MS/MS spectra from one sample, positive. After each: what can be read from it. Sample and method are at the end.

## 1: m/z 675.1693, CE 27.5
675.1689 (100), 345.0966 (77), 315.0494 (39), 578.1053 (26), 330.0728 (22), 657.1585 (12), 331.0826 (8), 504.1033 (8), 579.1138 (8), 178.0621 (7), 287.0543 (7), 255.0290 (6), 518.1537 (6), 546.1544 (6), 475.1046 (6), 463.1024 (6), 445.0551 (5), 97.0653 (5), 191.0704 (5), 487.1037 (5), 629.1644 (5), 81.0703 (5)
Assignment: Precursor loses H2O to 657.1585. Fragments with one fitting formula: 97.0653 C6H9O+, 81.0703 C6H9+. Formula: undetermined. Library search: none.

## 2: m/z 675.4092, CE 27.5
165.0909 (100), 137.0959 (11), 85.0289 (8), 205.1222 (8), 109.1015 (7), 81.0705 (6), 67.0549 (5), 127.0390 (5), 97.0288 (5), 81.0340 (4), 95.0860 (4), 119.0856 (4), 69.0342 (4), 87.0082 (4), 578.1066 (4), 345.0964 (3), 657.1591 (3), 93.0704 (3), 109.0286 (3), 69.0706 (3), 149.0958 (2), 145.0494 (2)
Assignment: Tentative composition C38H59O10+.
Assigned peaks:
  205.1222 C13H17O2+
  165.0909 C10H13O2+
  137.0959 C9H13O+
  127.0390 C6H7O3+
  119.0856 C9H11+
  109.1015 C8H13+
  97.0288 C5H5O2+
  95.0860 C7H11+
  85.0289 C4H5O2+
  81.0705 C6H9+
  81.0340 C5H5O+
  67.0549 C5H7+

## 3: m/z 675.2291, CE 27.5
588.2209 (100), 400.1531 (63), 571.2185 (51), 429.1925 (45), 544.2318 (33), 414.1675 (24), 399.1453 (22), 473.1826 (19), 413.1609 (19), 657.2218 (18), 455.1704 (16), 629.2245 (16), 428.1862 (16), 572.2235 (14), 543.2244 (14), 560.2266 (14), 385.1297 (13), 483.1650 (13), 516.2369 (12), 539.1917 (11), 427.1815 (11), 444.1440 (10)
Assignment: Precursor loses CH2O2 to 629.2245. Candidate ion formulas, none certain: C34H35N4O11+ (score 0.15, explains 96%). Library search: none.
